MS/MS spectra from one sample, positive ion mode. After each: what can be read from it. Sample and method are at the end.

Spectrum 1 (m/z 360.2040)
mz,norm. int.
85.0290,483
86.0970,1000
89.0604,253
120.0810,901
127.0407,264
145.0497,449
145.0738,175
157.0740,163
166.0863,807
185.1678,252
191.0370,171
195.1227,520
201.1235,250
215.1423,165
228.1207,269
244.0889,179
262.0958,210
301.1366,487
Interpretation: Small ions: 145.0497 C6H9O4+, 120.0810 C8H10N+, 89.0604 C4H9O2+, 86.0970 C5H12N+, 85.0290 C4H5O2+. Commonly read as 120.0810 (phenylalanine immonium), 89.0604 (polyethylene glycol unit), 86.0970 (leucine or isoleucine immonium), though other structures fit. No confident formula. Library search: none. RT 37 s.

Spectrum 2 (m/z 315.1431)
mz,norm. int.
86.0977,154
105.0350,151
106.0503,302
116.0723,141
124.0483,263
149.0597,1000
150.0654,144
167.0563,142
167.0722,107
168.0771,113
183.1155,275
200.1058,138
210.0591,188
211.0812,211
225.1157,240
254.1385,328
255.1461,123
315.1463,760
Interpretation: Small ions: 168.0771 C7H10N3O2+, 167.0563 C6H7N4O2+, 106.0503 C3H8NO3+. No confident formula. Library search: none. RT 38 s.

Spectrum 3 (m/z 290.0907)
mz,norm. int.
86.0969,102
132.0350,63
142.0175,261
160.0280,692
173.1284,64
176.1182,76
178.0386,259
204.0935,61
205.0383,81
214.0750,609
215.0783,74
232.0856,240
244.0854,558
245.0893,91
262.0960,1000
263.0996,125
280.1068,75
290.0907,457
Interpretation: Reads as metal adduct ion. RT 38 s.

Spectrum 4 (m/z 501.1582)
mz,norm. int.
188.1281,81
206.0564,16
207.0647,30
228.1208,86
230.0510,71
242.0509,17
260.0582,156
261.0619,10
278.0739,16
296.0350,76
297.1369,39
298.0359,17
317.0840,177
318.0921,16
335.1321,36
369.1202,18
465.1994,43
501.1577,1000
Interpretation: Tentative composition C20H30NaO13+. A better scan would help confirm this. RT 39 s.

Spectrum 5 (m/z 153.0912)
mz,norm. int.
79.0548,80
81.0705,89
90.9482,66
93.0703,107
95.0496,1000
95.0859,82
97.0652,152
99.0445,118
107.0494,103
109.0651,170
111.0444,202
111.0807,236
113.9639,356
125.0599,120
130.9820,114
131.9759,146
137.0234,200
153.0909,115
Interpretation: C9H13O2+; most likely C9H12O2 as [M+H]+. No structure assigned. RT 40 s.
Annotated peaks: 79.0548 C6H7+; 81.0705 C6H9+; 93.0703 C7H9+; 95.0496 C6H7O+; 95.0859 C7H11+; 97.0652 C6H9O+; 99.0445 C5H7O2+; 107.0494 C7H7O+; 109.0651 C7H9O+; 111.0444 C6H7O2+; 111.0807 C7H11O+; 125.0599 C7H9O2+; 153.0909 C9H13O2+ precursor

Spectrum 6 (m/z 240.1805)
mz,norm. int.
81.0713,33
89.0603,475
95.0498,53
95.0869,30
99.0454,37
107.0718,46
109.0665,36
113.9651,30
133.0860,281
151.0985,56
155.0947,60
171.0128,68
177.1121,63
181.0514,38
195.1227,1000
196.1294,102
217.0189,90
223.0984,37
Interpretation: Likely 3,6,9,12-Tetraoxatetradecan-1-ol, CCOCCOCCOCCOCCO (C10H22O5, [M+NH4]+). Likely class: Organooxygen compounds. RT 41 s.
Annotated peaks: 89.0603 C4H9O2+; 95.0498 C6H7O+; 177.1121 C8H17O4+; 195.1227 C8H19O5+
Candidates for C10H22O5 [M+NH4]+, with the chance of each: 71% 3,6,9,12-Tetraoxatetradecan-1-ol, CCOCCOCCOCCOCCO; 29% none of these

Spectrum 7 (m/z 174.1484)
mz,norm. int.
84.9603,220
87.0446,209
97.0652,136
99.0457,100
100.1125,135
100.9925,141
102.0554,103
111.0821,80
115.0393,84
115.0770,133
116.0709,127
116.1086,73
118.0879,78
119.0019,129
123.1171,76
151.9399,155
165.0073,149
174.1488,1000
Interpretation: The ion is C9H20NO2+. A better scan would help confirm this. RT 42 s.

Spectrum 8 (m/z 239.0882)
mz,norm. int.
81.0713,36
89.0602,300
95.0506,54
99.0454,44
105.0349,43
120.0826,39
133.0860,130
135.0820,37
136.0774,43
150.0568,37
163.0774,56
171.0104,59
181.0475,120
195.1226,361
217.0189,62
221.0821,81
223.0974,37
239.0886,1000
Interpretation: Small ions: 133.0860 C6H13O3+, 89.0602 C4H9O2+. Commonly read as 133.0860 (polyethylene glycol unit), 89.0602 (polyethylene glycol unit), though other structures fit. No confident formula. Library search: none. RT 42 s.

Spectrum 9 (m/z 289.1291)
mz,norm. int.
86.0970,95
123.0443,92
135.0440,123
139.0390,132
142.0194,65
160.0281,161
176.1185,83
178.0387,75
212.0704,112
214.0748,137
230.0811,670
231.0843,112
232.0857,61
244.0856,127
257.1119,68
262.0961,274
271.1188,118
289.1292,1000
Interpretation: C14H17N4O3+; most likely C14H16N4O3 as [M+H]+. No structure assigned. A better scan would help confirm this. RT 43 s.
Annotated peaks: 86.0970 C5H12N+; 123.0443 C7H7O2+; 135.0440 C8H7O2+; 139.0390 C7H7O3+; 176.1185 C10H14N3+; 212.0704 C13H10NO2+; 214.0748 C12H10N2O2+•; 230.0811 C13H12NO3+; 271.1188 C14H15N4O2+; 289.1292 C14H17N4O3+ precursor

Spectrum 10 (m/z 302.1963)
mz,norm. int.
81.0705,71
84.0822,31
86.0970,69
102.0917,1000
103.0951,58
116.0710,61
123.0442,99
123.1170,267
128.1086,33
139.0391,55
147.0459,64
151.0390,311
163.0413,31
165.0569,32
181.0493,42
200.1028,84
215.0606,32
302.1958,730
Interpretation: Likely CC1(C)CC(OC(=O)CCC(=O)O)CC(C)(C)N1CCO (C15H27NO5, [M+H]+). RT 43 s.
Annotated peaks: 81.0705 C6H9+; 86.0970 C5H12N+; 102.0917 C5H12NO+; 116.0710 C5H10NO2+; 123.0442 C7H7O2+; 123.1170 C9H15+; 139.0391 C7H7O3+; 151.0390 C8H7O3+; 302.1958 C15H28NO5+ precursor
Candidates for C15H27NO5 [M+H]+, with the chance of each: 71% CC1(C)CC(OC(=O)CCC(=O)O)CC(C)(C)N1CCO; 29% none of these

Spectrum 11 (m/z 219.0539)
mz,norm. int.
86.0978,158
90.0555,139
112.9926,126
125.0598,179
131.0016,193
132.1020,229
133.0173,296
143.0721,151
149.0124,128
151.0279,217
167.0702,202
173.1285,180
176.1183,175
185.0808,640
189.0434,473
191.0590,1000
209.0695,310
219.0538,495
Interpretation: Likely iron adduct ion: FeC5H15N4O2+. A better scan would help confirm this. RT 43 s.

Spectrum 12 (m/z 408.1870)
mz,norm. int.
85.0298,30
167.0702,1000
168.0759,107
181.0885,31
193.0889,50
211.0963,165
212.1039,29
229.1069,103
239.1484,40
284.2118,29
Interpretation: [M+NH4]+ of C17H26O10; a weak lead is COc1cc(CC(O)CO)cc(OC)c1OC1OC(CO)C(O)C(O)C1O or something close to it. RT 44 s.
Annotated peaks: 167.0702 C9H11O3+; 211.0963 C11H15O4+; 229.1069 C11H17O5+; 239.1484 C10H23O6+
Candidates for C17H26O10 [M+NH4]+, with the chance of each: 53% COc1cc(CC(O)CO)cc(OC)c1OC1OC(CO)C(O)C(O)C1O; 10% Todatriol glucoside, COc1cc(CC(O)COC2OC(CO)C(O)C(O)C2O)cc(O)c1OC; 6% COc1cc(CC(O)COC2OC(CO)C(O)C(O)C2O)cc(OC)c1O; 31% none of these

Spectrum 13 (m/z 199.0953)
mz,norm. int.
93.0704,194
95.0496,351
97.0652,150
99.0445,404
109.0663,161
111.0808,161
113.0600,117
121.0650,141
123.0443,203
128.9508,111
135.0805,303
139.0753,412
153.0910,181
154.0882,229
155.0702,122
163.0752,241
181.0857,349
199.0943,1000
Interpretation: Neutral losses: H2O to 181.0857, 2 H2O to 163.0752, CH2O2 to 153.0910, C2H4O2 to 139.0753. Small ions: 155.0702 C8H11O3+, 123.0443 C7H7O2+, 121.0650 C8H9O+, 113.0600 C6H9O2+, 111.0808 C7H11O+, 99.0445 C5H7O2+, 97.0652 C6H9O+, 95.0496 C6H7O+, 93.0704 C7H9+. No confident formula. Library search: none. RT 44 s.

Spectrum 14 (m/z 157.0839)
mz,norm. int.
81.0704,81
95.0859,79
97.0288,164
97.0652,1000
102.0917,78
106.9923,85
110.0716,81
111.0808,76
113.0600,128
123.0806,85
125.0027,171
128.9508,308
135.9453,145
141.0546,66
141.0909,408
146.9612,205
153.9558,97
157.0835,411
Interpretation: Tentative composition C6H14NaO3+. This spectrum alone may not be enough to confirm it. RT 45 s.

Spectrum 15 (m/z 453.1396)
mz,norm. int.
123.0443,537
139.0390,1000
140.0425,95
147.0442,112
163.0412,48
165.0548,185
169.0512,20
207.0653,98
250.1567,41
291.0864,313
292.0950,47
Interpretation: [M+H]+ of C21H24O11; a weak lead is Catechin 7-O-glucopyranoside, OCC1OC(Oc2cc(O)c3c(c2)OC(c2ccc(O)c(O)c2)C(O)C3)C(O)C(O)C1O or something close to it. Likely class: Flavonoids. RT 47 s.
Annotated peaks: 123.0443 C7H7O2+; 139.0390 C7H7O3+; 147.0442 C9H7O2+; 165.0548 C9H9O3+; 207.0653 C11H11O4+; 291.0864 C15H15O6+
Candidates for C21H24O11 [M+H]+, with the chance of each: 50% Catechin 7-O-glucopyranoside, OCC1OC(Oc2cc(O)c3c(c2)OC(c2ccc(O)c(O)c2)C(O)C3)C(O)C(O)C1O; 17% Catechin-5-O-glucoside, OCC1OC(Oc2cc(O)cc3c2CC(O)C(c2ccc(O)c(O)c2)O3)C(O)C(O)C1O; 7% Catechin 4'-O-glucopyranoside, OCC1OC(Oc2ccc(C3Oc4cc(O)cc(O)c4CC3O)cc2O)C(O)C(O)C1O; 5% Catechin 3'-glucoside, OCC1OC(Oc2cc(C3Oc4cc(O)cc(O)c4CC3O)ccc2O)C(O)C(O)C1O; 21% none of these

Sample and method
Listed for the study as a whole: Homo sapiens, environmental samples
Instrument: Orbitrap (Q-Exactive)
Preparation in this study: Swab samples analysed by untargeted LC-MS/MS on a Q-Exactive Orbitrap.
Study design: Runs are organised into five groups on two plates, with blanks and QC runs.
Material: swab
Accession: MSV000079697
